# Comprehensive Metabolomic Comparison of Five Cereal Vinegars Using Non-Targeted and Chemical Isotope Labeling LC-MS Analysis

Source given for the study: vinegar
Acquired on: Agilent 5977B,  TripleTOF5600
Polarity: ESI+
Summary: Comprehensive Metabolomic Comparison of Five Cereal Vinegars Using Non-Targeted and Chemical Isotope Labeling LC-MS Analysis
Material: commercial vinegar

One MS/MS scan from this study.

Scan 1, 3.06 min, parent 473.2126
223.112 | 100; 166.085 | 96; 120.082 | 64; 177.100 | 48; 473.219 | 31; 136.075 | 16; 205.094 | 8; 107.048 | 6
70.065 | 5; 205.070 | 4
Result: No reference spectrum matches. Ranked ion formulas (unconfirmed): C21H33N2O10+ 0.14. Low-mass fragments fit 120.082 C8H10N+.
